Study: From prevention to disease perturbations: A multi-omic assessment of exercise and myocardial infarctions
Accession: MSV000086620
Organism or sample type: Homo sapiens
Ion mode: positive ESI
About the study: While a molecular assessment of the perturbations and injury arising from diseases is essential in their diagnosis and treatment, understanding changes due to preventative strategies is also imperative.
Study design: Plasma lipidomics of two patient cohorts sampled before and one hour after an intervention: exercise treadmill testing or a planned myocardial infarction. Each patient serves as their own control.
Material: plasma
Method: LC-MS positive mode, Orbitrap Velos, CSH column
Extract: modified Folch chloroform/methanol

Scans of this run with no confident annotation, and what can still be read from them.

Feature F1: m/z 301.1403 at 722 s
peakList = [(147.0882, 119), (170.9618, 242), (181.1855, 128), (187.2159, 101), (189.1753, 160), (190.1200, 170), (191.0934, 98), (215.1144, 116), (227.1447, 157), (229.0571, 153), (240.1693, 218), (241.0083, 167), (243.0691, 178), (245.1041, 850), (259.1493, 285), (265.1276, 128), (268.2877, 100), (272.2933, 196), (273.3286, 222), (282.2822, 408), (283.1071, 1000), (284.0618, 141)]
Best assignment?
Ion formula C16H22NaO4+; adduct and structure open. A better scan would help confirm this.

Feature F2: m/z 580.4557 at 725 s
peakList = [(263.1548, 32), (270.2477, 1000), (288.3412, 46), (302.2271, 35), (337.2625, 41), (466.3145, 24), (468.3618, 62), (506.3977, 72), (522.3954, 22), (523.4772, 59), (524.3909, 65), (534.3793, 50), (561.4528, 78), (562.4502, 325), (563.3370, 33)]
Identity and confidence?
Best ion formula, uncertain: C34H62NO6+.

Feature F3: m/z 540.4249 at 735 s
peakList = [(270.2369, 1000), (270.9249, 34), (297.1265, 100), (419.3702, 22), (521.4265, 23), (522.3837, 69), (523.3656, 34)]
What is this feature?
Best ion formula, uncertain: C31H58NO6+. A better scan would help confirm this.

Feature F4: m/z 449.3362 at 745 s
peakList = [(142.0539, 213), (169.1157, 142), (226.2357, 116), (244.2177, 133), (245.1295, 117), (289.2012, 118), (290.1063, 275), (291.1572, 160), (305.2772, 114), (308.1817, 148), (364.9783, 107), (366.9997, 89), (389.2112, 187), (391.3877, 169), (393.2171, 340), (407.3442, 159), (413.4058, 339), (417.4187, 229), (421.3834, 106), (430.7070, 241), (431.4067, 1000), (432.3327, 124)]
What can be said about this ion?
Best ion formula, uncertain: C26H45N2O4+. A better scan would help confirm this. Some main peaks are unassigned, so the spectrum may be mixed.

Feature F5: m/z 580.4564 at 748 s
peakList = [(219.1016, 6), (270.2788, 167, "C17H36NO+"), (275.1637, 7, "C17H23O3+"), (319.1903, 7, "C19H27O4+"), (337.2007, 12, "C19H29O5+"), (398.2532, 9, "C21H36NO6+ (loss of C13H26)"), (562.4449, 27, "C34H60NO5+ (loss of H2O)"), (580.4565, 1000, "C34H62NO6+ precursor")]
Annotation?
Best ion formula, uncertain: C34H62NO6+. A better scan would help confirm this. Confidence 0.88.

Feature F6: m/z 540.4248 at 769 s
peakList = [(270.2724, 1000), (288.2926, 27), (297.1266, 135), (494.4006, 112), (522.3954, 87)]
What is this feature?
Best ion formula, uncertain: C31H58NO6+. A better scan would help confirm this. Some main peaks are unassigned, so the spectrum may be mixed.

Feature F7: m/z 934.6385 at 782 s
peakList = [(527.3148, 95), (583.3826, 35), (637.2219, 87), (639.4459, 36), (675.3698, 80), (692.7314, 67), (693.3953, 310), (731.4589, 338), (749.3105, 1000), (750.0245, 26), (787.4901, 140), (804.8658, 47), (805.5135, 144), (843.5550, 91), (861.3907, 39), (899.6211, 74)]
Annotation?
Best ion formula, uncertain: C56H88NO10+. A better scan would help confirm this. Some main peaks are unassigned, so the spectrum may be mixed.

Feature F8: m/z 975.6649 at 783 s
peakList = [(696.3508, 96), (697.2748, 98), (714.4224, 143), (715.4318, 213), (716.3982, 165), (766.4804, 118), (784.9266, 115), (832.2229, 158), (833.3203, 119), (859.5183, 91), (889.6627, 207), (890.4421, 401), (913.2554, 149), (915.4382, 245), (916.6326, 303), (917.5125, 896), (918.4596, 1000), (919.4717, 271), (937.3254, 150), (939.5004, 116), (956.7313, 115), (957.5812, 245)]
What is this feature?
Best ion formula, uncertain: C58H91N2O10+. Another ion of the same compound would help confirm this. Some main peaks are unassigned, so the spectrum may be mixed.

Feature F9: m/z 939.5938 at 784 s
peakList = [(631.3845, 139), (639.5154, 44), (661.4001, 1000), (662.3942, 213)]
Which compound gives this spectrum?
Best ion formula, uncertain: C56H84NaO10+.

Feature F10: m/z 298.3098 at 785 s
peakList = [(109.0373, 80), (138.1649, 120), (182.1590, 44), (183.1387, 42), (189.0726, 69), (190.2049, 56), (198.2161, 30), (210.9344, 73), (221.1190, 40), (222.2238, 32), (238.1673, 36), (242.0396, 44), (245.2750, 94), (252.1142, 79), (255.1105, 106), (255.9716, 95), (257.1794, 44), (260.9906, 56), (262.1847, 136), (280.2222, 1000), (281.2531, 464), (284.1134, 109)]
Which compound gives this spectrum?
Best ion formula, uncertain: C19H40NO+.

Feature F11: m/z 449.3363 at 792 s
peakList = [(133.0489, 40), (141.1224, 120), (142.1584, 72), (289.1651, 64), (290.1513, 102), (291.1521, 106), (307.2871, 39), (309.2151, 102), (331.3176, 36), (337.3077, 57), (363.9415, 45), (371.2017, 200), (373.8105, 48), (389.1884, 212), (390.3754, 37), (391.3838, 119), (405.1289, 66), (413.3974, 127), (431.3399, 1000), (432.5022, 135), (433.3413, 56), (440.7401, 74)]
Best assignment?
Best ion formula, uncertain: C26H45N2O4+. A better scan would help confirm this. Some main peaks are unassigned, so the spectrum may be mixed.

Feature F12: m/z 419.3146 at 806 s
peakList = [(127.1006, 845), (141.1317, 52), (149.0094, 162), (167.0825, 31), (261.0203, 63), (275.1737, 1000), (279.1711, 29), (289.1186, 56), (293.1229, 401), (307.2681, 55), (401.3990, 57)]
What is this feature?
Ion formula C26H43O4+; adduct and structure open. A better scan would help confirm this. Some main peaks are unassigned, so the spectrum may be mixed.

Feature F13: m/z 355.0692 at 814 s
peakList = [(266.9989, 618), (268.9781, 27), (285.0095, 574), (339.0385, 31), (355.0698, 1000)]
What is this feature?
Likely siloxane background ion. Confidence 0.95.

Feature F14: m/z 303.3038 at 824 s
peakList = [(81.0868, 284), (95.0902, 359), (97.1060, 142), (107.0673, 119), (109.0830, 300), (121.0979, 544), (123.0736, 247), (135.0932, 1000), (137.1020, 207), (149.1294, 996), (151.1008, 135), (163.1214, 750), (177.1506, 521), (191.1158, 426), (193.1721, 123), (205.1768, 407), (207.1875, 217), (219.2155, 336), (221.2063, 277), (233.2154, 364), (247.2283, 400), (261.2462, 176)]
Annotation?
Ion formula C22H39+; adduct and structure open. A better scan would help confirm this. Some main peaks are unassigned, so the spectrum may be mixed.

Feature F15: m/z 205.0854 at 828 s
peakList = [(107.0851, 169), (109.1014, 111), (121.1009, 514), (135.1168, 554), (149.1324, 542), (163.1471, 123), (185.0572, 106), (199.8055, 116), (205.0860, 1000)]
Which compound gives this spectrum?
Best ion formula, uncertain: C12H13O3+. A better scan would help confirm this.
